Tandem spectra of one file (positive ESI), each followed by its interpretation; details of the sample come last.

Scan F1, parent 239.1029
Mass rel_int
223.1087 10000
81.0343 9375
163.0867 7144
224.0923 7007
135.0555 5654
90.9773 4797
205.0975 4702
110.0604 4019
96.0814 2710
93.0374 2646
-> The ion is C11H15N2O4+. RT 23.6 min.
Peak assignments: m/z 163.0867 C9H11N2O+ (loss of C2H4O3); m/z 135.0555 C7H7N2O+; m/z 110.0604 C6H8NO+; m/z 96.0814 C6H10N+; m/z 81.0343 C5H5O+

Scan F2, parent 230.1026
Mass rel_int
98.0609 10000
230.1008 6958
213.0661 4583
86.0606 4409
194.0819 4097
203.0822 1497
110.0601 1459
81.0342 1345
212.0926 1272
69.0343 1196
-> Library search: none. Formula: undetermined. Mass differences fit H2O to 212.0926, 2 H2O to 194.0819, C5H8O4 to 98.0609. By mass alone: 98.0609 C5H8NO+, 86.0606 C4H8NO+, 81.0342 C5H5O+, 69.0343 C4H5O+. RT 24.0 min.

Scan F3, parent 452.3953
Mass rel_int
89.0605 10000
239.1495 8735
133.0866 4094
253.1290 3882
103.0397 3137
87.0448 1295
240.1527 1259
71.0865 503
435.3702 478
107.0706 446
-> [M+NH4]+ of C24H50O6; probably CCCCCCCCCCCCCCOCCOCCOCCOCCOCCO or a near isomer. RT 24.8 min.
Peak assignments: m/z 435.3702 C24H51O6+ (loss of NH3); m/z 239.1495 C10H23O6+; m/z 107.0706 C4H11O3+; m/z 103.0397 C4H7O3+; m/z 87.0448 C4H7O2+; m/z 71.0865 C5H11+
Ranked candidates for C24H50O6 [M+NH4]+: CCCCCCCCCCCCCCOCCOCCOCCOCCOCCO: 73%; other: 27%

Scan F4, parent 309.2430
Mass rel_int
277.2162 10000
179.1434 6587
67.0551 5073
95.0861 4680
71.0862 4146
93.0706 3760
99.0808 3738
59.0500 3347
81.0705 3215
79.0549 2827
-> The ion is C19H33O3+. RT 24.8 min.
Peak assignments: m/z 179.1434 C12H19O+; m/z 99.0808 C6H11O+; m/z 95.0861 C7H11+; m/z 93.0706 C7H9+; m/z 81.0705 C6H9+; m/z 79.0549 C6H7+; m/z 71.0862 C5H11+; m/z 67.0551 C5H7+; m/z 59.0500 C3H7O+

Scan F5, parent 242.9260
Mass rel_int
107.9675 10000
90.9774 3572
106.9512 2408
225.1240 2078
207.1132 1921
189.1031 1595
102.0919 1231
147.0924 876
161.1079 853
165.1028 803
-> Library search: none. Formula: undetermined. RT 24.9 min.

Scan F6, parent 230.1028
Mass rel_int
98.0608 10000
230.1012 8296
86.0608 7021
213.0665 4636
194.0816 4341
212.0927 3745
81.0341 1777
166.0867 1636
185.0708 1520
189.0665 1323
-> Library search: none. Formula: undetermined. Mass differences fit H2O to 212.0927, 2 H2O to 194.0816, CH2O2 + H2O to 166.0867, C5H8O4 to 98.0608. By mass alone: 98.0608 C5H8NO+, 86.0608 C4H8NO+, 81.0341 C5H5O+. RT 25.0 min.

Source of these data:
Organism or sample type: Cyrtopodium glutiniferum
Acquired on: Q Exactive Plus
Preparation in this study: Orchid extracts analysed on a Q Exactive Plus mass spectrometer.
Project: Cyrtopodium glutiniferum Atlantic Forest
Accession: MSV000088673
